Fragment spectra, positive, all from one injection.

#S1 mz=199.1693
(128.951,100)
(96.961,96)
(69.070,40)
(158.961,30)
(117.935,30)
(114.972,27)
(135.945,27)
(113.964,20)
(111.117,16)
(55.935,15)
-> Fragments: 111.117 C8H15+, 69.070 C5H9+. Ion formula probably C12H23O2+. Much of the strong signal is not assigned to this ion. Elutes at 58 s.

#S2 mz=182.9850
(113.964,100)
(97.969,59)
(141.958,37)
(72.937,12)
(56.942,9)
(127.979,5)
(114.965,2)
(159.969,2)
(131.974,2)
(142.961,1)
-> Reads as inorganic or metal-containing ion. Elutes at 54 s.

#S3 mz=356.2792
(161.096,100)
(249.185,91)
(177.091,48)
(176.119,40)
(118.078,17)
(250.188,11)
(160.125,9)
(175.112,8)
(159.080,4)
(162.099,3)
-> Peaks explained: 177.091 C11H13O2+, 175.112 C12H15O+, 161.096 C11H13O+. Tentatively 1,4-bis(2-tert-butylperoxypropan-2-yl)benzene, CC(C)(C)OOC(C)(C)c1ccc(C(C)(C)OOC(C)(C)C)cc1 (C20H34O4, [M+NH4]+). Elutes at 58 s.
Chance of each structure for C20H34O4 [M+NH4]+: 1,4-bis(2-tert-butylperoxypropan-2-yl)benzene, CC(C)(C)OOC(C)(C)c1ccc(C(C)(C)OOC(C)(C)C)cc1, p=0.57; not listed, p=0.43

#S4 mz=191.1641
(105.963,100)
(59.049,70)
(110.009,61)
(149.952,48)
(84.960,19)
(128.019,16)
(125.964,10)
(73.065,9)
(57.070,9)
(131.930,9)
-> Fragment formulas: 73.065 C4H9O+, 59.049 C3H7O+, 57.070 C4H9+. Ion C10H23O3+, likely [M+H]+ of C10H22O3; structure open. Much of the strong signal is not assigned to this ion. Elutes at 56 s.

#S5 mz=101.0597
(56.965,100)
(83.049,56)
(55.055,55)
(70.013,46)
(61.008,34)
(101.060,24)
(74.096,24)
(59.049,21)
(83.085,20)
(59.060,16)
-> Neutral losses: H2O to 83.049, C2H2O to 59.049, CH2O2 to 55.055. Peaks explained: 83.049 C5H7O+, 59.049 C3H7O+, 55.055 C4H7+. Ion C5H9O2+, likely [M+H]+ of C5H8O2; structure open. Much of the strong signal is not assigned to this ion. Elutes at 50 s.

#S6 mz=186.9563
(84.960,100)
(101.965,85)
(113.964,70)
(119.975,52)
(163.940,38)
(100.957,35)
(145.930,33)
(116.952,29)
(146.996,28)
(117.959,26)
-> Reads as inorganic or metal-containing ion. Elutes at 59 s.

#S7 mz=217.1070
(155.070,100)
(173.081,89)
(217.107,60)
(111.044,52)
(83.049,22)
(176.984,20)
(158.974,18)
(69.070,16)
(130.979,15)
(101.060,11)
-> Main product ions: 173.081 C8H13O4+, 155.070 C8H11O3+. [M+H]+ of C10H16O5; a weak lead is Lactone G (AA-DEG), O=C1CCCCC(=O)OCCOCCO1 or something close to it. Elutes at 54 s.
Chance of each structure: Lactone G (AA-DEG), O=C1CCCCC(=O)OCCOCCO1 as [M+H]+, p=0.32; bis(2-hydroxyethyl) hexanedioate, O=C(CCCCC(=O)OCCO)OCCO as [M+H-H2O]+, p=0.07; 6-[2-(2-hydroxyethoxy)ethoxy]-6-oxohexanoic acid, O=C(O)CCCCC(=O)OCCOCCO as [M+H-H2O]+, p=0.06; not listed, p=0.55

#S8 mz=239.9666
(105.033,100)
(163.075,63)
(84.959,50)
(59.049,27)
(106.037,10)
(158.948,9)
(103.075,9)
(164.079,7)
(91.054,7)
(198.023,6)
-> Reads as inorganic or metal-containing ion. A better scan would help confirm this. Elutes at 58 s.

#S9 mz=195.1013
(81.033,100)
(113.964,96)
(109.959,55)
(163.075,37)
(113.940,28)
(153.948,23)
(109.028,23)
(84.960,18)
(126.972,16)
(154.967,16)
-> Neutral losses: CH4O to 163.075. Peaks explained: 163.075 C10H11O2+, 109.028 C6H5O2+, 81.033 C5H5O+. Ion C11H15O3+, likely [M+H]+ of C11H14O3; structure open. Much of the strong signal is not assigned to this ion. Elutes at 57 s.

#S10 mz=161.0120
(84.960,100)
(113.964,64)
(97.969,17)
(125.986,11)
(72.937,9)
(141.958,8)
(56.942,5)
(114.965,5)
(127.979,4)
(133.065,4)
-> Reads as inorganic or metal-containing ion. Elutes at 57 s.

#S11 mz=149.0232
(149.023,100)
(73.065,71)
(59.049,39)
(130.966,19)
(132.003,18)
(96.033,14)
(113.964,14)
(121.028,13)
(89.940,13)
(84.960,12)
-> Neutral losses: CO to 121.028. The ion is C8H5O3+. May be an in-source fragment. Much of the strong signal is not assigned to this ion. Elutes at 54 s.

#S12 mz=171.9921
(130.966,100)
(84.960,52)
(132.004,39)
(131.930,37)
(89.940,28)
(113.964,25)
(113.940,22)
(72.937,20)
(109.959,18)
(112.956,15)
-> Reads as inorganic or metal-containing ion. Elutes at 54 s.

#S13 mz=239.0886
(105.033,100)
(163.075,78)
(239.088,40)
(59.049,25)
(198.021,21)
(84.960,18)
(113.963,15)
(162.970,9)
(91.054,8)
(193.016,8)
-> Tentatively Lactone G (AA-DEG), O=C1CCCCC(=O)OCCOCCO1 (C10H16O5, [M+Na]+). Another ion of the same compound would help confirm this. Elutes at 56 s.

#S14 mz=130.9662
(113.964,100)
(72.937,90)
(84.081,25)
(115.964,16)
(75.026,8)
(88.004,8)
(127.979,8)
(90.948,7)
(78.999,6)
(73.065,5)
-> Probably not a sample metabolite as such: iron adduct ion, FeC2H5NO2+. Elutes at 57 s.

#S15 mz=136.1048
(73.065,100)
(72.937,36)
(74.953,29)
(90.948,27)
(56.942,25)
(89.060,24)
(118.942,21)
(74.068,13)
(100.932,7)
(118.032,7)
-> The ion is C6H15O3+. The selected precursor is its M+1 isotope peak. Elutes at 48 s.

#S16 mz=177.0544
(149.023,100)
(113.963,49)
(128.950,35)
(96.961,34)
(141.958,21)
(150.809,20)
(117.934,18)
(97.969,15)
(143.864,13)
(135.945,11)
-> Neutral losses: C2H4 to 149.023. Likely Monoethyl phthalate, CCOC(=O)c1ccccc1C(=O)O or a close isomer (C10H10O4, [M+H-H2O]+). Much of the strong signal is not assigned to this ion. Elutes at 45 s.

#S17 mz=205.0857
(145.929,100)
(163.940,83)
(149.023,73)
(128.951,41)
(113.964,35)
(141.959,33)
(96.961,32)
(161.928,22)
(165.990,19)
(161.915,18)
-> Neutral losses: C4H8 to 149.023. Ion formula probably C12H13O3+. Much of the strong signal is not assigned to this ion. Elutes at 45 s.

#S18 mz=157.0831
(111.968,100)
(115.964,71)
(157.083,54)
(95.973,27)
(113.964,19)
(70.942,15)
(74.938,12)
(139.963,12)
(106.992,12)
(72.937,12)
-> Ion formula probably C6H14NaO3+. Another ion of the same compound would help confirm this. Much of the strong signal is not assigned to this ion. Elutes at 46 s.

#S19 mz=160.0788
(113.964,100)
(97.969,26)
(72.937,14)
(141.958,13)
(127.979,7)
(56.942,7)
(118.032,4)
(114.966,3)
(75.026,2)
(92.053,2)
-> Reads as inorganic or metal-containing ion. Elutes at 48 s.

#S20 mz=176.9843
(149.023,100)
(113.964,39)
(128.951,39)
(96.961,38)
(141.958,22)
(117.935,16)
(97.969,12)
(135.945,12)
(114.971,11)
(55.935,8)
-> Reads as inorganic or metal-containing ion. Elutes at 51 s.

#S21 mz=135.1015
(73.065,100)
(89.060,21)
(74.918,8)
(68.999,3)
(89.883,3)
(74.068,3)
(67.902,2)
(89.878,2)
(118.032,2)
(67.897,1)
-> Neutral losses: C2H6O to 89.060. Peaks explained: 89.060 C4H9O2+, 73.065 C4H9O+. [M+H]+ of C6H14O3, probably 2-(2-Ethoxyethoxy)ethanol, CCOCCOCCO. Elutes at 53 s.
Chance of each structure for C6H14O3 [M+H]+: 2-(2-Ethoxyethoxy)ethanol, CCOCCOCCO, p=0.80; not listed, p=0.20

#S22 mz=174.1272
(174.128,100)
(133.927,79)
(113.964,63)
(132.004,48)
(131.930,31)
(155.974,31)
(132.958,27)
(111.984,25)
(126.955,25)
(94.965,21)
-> Ion formula probably C12H16N+. The call may need more than this one scan. Much of the strong signal is not assigned to this ion. Elutes at 45 s.

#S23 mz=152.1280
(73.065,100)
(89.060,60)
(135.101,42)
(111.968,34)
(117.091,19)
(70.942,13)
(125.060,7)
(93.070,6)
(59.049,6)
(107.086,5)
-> Neutral losses: NH3 to 135.101, H2O + NH3 to 117.091. Assigned ions: 135.101 C6H15O3+, 117.091 C6H13O2+, 89.060 C4H9O2+, 73.065 C4H9O+. [M+NH4]+ of C6H14O3; a weak lead is 2-(2-Ethoxyethoxy)ethanol, CCOCCOCCO or something close to it. Elutes at 47 s.
Chance of each structure for C6H14O3 [M+NH4]+: 2-(2-Ethoxyethoxy)ethanol, CCOCCOCCO, p=0.39; not listed, p=0.61

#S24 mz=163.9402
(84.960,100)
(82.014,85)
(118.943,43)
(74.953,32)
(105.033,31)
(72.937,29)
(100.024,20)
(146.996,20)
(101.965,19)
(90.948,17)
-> Formula: undetermined. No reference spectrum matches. Elutes at 58 s.

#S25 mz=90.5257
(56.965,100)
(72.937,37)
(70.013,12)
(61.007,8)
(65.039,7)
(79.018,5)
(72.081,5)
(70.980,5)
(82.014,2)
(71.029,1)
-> Formula: undetermined. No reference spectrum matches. Elutes at 52 s.

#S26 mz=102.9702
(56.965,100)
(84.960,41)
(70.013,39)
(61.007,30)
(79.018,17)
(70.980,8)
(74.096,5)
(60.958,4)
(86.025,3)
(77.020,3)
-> Neutral losses: H2O to 84.960, CH2O2 to 56.965. Formula: undetermined. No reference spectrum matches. Elutes at 56 s.

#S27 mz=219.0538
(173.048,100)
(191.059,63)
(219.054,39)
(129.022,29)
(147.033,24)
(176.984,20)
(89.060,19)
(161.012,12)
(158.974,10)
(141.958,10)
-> Probably not a sample metabolite as such: calcium adduct ion, CaC8H14NO2Na+. Elutes at 55 s.

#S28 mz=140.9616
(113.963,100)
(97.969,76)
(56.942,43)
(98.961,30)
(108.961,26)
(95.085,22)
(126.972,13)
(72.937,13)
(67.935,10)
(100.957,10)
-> Reads as inorganic or metal-containing ion. Elutes at 48 s.

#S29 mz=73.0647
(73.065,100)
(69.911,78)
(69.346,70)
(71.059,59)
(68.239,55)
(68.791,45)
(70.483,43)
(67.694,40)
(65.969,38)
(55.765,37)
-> Ion C4H9O+, likely [M+H]+ of C4H8O; structure open. Elutes at 48 s.

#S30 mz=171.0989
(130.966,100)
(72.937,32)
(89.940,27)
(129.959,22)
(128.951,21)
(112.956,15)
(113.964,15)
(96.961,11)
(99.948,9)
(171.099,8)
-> The ion is C7H16NaO3+. Another ion of the same compound would help confirm this. Much of the strong signal is not assigned to this ion. Elutes at 47 s.

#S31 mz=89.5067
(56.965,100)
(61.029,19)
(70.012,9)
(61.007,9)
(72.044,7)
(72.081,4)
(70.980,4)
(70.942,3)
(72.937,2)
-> Formula: undetermined. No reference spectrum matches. Elutes at 54 s.

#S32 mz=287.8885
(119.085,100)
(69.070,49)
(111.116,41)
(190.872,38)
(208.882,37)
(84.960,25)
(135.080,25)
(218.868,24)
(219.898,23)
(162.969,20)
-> Reads as inorganic or metal-containing ion. A better scan would help confirm this. Elutes at 54 s.

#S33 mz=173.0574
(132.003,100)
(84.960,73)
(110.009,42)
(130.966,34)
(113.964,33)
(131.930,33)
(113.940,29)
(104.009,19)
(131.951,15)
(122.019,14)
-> Formula: undetermined. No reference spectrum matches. Elutes at 59 s.

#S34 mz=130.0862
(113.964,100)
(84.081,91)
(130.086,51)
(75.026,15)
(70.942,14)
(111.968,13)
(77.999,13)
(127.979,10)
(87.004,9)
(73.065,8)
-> Neutral losses: CH2O2 to 84.081. Peaks explained: 84.081 C5H10N+, 73.065 C4H9O+. Ion C6H12NO2+, likely [M+H]+ of C6H11NO2; structure open. Elutes at 52 s.

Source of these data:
Listed for the study as a whole: Aspergillaceae sp., Meruliaceae sp.
Instrument: Q Exactive Plus
Study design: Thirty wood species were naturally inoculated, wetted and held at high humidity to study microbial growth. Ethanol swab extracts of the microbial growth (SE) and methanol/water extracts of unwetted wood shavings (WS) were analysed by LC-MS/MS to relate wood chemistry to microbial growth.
Extract: 50/50 methanol/water
Material: unwetted wood shavings
Title: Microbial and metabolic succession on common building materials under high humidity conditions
